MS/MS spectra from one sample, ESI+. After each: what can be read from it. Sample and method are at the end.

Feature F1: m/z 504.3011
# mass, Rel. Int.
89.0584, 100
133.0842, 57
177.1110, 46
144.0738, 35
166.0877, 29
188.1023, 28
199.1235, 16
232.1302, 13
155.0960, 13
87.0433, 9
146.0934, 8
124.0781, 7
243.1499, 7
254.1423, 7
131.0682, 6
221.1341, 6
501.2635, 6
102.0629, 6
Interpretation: Tentative composition C21H46NO12+. This scan alone may not settle the call. Retention 3.9 min.

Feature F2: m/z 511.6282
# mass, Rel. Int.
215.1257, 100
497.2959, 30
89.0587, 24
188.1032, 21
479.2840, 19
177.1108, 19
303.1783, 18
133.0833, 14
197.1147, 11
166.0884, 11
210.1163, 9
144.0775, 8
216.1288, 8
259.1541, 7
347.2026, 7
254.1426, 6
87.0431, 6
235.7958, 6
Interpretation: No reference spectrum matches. Formula: undetermined. Fragments with one fitting formula: 89.0587 C4H9O2+, 87.0431 C4H7O2+. Often a marker: 89.0587 (polyethylene glycol unit); isomers are possible. Retention 3.9 min.

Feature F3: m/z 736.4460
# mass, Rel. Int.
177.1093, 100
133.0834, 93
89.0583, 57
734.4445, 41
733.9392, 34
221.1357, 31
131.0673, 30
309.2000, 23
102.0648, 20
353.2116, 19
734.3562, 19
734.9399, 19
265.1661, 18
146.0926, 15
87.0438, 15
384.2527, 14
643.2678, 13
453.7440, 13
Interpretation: Tentative composition C36H66NO14+. This scan alone may not settle the call. Some main peaks are unassigned, so the spectrum may be mixed. Retention 3.9 min.

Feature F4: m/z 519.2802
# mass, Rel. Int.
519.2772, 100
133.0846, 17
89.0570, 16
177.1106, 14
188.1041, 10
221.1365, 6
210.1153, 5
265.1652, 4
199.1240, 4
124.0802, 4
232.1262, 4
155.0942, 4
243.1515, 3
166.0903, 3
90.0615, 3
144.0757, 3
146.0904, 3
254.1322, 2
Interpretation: Tentative composition C25H43O11+. This scan alone may not settle the call. Retention 4.0 min.

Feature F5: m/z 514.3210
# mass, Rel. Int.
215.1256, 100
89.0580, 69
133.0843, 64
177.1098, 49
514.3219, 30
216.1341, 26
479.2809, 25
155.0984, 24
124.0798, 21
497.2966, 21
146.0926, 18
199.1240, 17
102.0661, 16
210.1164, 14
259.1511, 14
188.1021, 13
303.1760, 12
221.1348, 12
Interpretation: Tentative composition C23H48NO11+. This scan alone may not settle the call. Some main peaks are unassigned, so the spectrum may be mixed. Retention 4.0 min.

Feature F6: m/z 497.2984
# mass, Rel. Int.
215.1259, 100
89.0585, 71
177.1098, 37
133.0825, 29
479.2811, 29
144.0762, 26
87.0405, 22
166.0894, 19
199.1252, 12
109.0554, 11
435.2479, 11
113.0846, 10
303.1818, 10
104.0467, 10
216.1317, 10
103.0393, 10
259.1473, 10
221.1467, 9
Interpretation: Tentative composition C23H45O11+. This scan alone may not settle the call. Retention 4.0 min.
Assigned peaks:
- m/z 479.2811 C23H43O10+ loss of H2O
- m/z 259.1473 C20H19+
- m/z 215.1259 C11H19O4+
- m/z 103.0393 C4H7O3+
- m/z 89.0585 C4H9O2+
Structure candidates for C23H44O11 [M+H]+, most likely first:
- O=C(O)CCCCCCCC(=O)OCCOCCOCCOCCOCCOCCOCCO (in silico), p=0.11
- none of these, p=0.89

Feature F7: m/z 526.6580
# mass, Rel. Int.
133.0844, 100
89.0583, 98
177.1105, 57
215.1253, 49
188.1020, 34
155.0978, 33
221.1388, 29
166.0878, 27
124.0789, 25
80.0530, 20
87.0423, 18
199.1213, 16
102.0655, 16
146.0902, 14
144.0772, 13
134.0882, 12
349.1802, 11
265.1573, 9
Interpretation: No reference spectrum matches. Formula: undetermined. Fragments with one fitting formula: 102.0655 C3H8N3O+. Retention 4.0 min.

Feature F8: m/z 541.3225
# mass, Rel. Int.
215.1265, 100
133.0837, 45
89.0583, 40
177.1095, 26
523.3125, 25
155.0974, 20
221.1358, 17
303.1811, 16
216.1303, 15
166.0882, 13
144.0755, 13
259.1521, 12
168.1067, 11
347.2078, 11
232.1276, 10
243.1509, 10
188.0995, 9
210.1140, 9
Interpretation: The ion is C25H49O12+. This scan alone may not settle the call. Retention 4.0 min.

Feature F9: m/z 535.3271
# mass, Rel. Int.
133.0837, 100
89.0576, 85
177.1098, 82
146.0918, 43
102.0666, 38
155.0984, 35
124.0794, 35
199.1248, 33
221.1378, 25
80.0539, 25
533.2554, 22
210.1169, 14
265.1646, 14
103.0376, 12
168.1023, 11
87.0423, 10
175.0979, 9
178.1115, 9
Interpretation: Tentative composition C30H47O8+. This scan alone may not settle the call. Some main peaks are unassigned, so the spectrum may be mixed. Retention 4.0 min.

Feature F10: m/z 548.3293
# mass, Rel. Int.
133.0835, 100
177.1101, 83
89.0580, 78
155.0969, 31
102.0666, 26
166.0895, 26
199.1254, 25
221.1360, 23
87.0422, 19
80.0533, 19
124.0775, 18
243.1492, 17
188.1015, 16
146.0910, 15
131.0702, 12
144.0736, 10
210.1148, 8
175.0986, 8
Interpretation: Tentative composition C23H50NO13+. This scan alone may not settle the call. Some main peaks are unassigned, so the spectrum may be mixed. Retention 4.0 min.

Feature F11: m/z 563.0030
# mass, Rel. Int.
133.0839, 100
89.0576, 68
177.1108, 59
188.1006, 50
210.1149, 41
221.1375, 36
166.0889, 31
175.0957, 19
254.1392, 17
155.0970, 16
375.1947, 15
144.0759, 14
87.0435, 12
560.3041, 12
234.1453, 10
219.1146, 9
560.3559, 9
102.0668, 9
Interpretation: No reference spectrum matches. Formula: undetermined. Fragments with one fitting formula: 144.0759 C5H10N3O2+, 87.0435 C4H7O2+. Retention 4.0 min.

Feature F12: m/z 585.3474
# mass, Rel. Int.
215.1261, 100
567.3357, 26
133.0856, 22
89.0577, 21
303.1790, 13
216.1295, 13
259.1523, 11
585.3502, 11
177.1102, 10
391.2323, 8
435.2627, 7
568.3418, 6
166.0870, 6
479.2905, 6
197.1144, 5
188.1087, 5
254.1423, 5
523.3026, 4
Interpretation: Tentatively C#CCOCCOCCOCCOCCOCCOCCOCCOCCOCCOCCOCCOCCO (C27H52O13, [M+H]+). This scan alone may not settle the call. Retention 4.0 min.
Assigned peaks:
- m/z 585.3502 C27H53O13+ precursor
- m/z 567.3357 C27H51O12+ loss of H2O
- m/z 391.2323 C19H35O8+
- m/z 303.1790 C15H27O6+
- m/z 259.1523 C13H23O5+
- m/z 215.1261 C11H19O4+
Structure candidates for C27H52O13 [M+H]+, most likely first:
- C#CCOCCOCCOCCOCCOCCOCCOCCOCCOCCOCCOCCOCCO, p=0.62
- none of these, p=0.38

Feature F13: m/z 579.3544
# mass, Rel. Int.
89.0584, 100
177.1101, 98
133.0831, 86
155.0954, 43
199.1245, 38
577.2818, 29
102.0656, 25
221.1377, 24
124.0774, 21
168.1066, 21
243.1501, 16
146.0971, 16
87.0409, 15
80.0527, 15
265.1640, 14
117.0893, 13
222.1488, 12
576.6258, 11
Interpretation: Tentative composition C32H51O9+. This scan alone may not settle the call. Some main peaks are unassigned, so the spectrum may be mixed. Retention 4.1 min.

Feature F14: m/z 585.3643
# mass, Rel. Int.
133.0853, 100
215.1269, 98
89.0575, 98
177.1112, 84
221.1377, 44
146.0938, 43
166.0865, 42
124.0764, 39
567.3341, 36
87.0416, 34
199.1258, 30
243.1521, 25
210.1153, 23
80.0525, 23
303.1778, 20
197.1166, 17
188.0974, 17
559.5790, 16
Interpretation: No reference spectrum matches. Formula: undetermined. Fragments with one fitting formula: 124.0764 C7H10NO+. Retention 4.1 min.

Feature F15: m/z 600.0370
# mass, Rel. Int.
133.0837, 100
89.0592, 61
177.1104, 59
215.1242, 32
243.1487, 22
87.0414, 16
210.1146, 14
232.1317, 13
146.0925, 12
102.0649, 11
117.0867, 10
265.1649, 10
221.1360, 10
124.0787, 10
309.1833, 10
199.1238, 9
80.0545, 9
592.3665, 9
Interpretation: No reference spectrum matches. Formula: undetermined. Fragments with one fitting formula: 102.0649 C3H8N3O+, 89.0592 C4H9O2+. Often a marker: 89.0592 (polyethylene glycol unit); isomers are possible. Retention 4.1 min.

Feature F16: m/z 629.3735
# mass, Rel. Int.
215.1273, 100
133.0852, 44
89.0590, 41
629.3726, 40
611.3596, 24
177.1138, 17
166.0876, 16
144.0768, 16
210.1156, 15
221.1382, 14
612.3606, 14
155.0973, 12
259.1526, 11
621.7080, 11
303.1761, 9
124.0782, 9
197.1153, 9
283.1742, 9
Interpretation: Ion C29H57O14+, likely [M+H]+ of C29H56O14; structure open. Retention 4.1 min.
Assigned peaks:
- m/z 629.3726 C29H57O14+ precursor
- m/z 611.3596 C29H55O13+ loss of H2O
- m/z 283.1742 C12H27O7+
- m/z 259.1526 C13H23O5+
- m/z 221.1382 C10H21O5+
- m/z 215.1273 C11H19O4+
- m/z 89.0590 C4H9O2+
Structure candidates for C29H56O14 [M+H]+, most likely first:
- O=C(O)CCCCCCCC(=O)OCCOCCOCCOCCOCCOCCOCCOCCOCCOCCO (in silico), p=0.09
- C#CCOCCOCCOCCOCCOCCOCCOCCOCCOCCOCCOCCOCCOCCO, p=0.04
- none of these, p=0.87

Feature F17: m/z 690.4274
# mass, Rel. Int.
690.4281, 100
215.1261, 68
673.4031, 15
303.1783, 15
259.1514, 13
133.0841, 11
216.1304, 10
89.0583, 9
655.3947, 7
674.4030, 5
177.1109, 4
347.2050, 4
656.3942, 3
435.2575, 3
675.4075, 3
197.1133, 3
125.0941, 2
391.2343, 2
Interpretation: Tentative composition C31H64NO15+. This ion alone may not settle the call. Retention 4.1 min.
Assigned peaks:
- m/z 690.4281 C31H64NO15+ precursor
- m/z 673.4031 C31H61O15+ loss of NH3
- m/z 347.2050 C17H31O7+
- m/z 303.1783 C15H27O6+
- m/z 215.1261 C11H19O4+

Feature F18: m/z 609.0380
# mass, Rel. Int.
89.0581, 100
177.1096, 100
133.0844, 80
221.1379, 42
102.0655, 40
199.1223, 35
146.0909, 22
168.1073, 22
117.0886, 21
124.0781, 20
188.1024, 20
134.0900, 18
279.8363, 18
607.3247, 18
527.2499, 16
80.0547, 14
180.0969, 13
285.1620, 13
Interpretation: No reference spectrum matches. Formula: undetermined. Fragments with one fitting formula: 102.0655 C3H8N3O+. Retention 4.1 min.

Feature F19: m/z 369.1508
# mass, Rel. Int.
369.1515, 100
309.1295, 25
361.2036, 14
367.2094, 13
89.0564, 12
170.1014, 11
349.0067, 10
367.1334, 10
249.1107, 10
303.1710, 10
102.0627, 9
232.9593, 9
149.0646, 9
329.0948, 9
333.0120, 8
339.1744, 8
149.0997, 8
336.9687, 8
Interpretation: Tentative composition C16H26NaO8+. This scan alone may not settle the call. Retention 4.1 min.

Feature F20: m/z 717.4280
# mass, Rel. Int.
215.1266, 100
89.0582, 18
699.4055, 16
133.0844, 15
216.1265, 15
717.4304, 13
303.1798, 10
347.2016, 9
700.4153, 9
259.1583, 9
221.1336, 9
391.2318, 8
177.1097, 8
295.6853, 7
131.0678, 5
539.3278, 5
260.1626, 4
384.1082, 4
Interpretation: Tentative composition C33H65O16+. This scan alone may not settle the call. Retention 4.1 min.
Assigned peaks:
- m/z 717.4304 C33H65O16+ precursor
- m/z 391.2318 C19H35O8+
- m/z 347.2016 C24H27O2+
- m/z 303.1798 C15H27O6+
- m/z 215.1266 C11H19O4+

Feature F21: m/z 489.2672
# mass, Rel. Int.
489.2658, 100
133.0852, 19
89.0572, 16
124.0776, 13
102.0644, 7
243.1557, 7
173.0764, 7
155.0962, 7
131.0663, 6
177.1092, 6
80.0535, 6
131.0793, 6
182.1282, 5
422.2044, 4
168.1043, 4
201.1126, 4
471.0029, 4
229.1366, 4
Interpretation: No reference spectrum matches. Formula: undetermined. Retention 4.2 min.

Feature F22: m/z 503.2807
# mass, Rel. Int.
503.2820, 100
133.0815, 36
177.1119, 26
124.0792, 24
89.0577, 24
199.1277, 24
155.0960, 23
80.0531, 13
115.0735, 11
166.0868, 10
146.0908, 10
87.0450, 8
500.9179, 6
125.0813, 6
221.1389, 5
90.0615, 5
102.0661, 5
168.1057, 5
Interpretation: Tentative composition C23H44NaO10+. This ion alone may not settle the call. Retention 4.2 min.

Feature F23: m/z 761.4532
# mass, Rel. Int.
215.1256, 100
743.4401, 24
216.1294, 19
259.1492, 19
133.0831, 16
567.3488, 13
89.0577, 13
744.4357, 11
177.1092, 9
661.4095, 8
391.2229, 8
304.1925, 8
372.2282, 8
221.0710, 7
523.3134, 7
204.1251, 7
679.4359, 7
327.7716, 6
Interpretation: The ion is C35H69O17+. This scan alone may not settle the call. Some main peaks are unassigned, so the spectrum may be mixed. Retention 4.2 min.

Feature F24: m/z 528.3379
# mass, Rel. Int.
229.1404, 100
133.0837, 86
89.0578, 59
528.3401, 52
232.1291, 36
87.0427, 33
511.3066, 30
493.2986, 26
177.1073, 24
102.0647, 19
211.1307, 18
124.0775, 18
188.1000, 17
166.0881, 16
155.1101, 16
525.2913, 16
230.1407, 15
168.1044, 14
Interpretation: Tentative composition C24H50NO11+. This scan alone may not settle the call. Some main peaks are unassigned, so the spectrum may be mixed. Retention 4.2 min.

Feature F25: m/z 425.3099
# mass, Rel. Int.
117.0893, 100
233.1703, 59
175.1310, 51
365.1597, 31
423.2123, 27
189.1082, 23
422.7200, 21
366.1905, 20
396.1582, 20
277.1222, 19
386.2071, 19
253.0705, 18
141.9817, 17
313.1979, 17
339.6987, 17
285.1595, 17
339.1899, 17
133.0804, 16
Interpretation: Tentative composition C21H45O8+. Retention 4.2 min.

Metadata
Sample origin: Homo sapiens
Instrument: maXis
Study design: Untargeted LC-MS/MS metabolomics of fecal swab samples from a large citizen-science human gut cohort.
Clinical group: unhealthy (not otherwise specified)
Extract: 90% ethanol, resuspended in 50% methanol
Material: feces
Data set: AmericanGut3K dataset
